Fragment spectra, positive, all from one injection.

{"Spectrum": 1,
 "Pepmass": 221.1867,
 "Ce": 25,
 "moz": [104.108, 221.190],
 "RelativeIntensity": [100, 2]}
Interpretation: Ion formula probably C10H25N2O3+. This scan alone may not settle the call. The spectrum may be mixed. It comes off at 68 s.
Assigned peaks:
  104.108 C5H14NO+
  221.190 precursor

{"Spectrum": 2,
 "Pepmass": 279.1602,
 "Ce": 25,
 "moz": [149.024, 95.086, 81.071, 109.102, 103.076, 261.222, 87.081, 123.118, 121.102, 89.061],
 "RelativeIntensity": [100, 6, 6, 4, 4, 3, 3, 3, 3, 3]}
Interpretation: Ion C16H23O4+, likely [M+H]+ of C16H22O4; structure open. The spectrum may be mixed. It comes off at 69 s.
Structure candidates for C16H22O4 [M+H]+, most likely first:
  Dibutyl phthalate, CCCCOC(=O)c1ccccc1C(=O)OCCCC (30%)
  Diisobutyl phthalate, CC(C)COC(=O)c1ccccc1C(=O)OCC(C)C (7%)
  di-sec-butyl phthalate, CCC(C)OC(=O)c1ccccc1C(=O)OC(C)CC (4%)
  Dibutyl terephthalate, CCCCOC(=O)c1ccc(C(=O)OCCCC)cc1 (3%)
  other (56%)
Assigned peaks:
  81.071 C6H9+
  95.086 C7H11+
  109.102 C8H13+
  149.024 C8H5O3+

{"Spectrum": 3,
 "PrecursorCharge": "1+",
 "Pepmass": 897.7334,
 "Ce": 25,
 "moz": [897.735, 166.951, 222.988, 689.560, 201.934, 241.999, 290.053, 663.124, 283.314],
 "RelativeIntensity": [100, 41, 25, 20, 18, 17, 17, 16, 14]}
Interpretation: Ion formula probably C55H102KO6+. This ion alone may not settle the call. It comes off at 67 s.

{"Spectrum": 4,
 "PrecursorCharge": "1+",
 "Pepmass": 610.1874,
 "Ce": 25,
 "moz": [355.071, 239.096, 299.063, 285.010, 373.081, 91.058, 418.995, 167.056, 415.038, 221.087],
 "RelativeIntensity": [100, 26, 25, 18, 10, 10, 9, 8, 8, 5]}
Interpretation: Reads as siloxane background ion. It comes off at 68 s.

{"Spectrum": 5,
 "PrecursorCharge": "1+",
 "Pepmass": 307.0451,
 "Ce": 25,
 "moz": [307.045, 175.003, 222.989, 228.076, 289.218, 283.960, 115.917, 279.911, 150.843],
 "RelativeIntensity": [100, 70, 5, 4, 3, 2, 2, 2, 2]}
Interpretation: [M+K]+ of C10H12N4O5; a weak lead is Inosine, O=c1nc[nH]c2c1ncn2C1OC(CO)C(O)C1O or something close to it. This ion alone may not settle the call. It comes off at 70 s.
Assigned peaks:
  175.003 C5H4KN4O+
  307.045 precursor

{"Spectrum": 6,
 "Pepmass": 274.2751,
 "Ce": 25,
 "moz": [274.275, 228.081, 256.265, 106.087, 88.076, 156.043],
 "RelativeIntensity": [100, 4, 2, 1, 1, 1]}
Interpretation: Ion formula C16H36NO2+; adduct and structure open. It comes off at 69 s.

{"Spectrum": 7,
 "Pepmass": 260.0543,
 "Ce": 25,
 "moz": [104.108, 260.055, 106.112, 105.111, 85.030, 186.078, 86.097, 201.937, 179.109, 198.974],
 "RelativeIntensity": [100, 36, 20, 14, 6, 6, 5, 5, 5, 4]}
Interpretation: Ion formula C11H11NNaO5+; adduct and structure open. This ion alone may not settle the call. Much of the strong signal is not assigned to this ion. It comes off at 71 s.

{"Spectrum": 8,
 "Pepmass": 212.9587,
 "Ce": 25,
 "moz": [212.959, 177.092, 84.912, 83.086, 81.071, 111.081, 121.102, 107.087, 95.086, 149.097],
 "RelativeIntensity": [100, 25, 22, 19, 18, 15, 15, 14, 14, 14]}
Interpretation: No annotation. It comes off at 70 s.

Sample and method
Organism: Mus musculus
Mass spectrometer: Thermo Q Exactive Plus Orbitrap
Method: positive mode, reversed phase C18
Material: liver
Genotype: wild type
Treatment: normal diet
Time: 16 weeks
Sample: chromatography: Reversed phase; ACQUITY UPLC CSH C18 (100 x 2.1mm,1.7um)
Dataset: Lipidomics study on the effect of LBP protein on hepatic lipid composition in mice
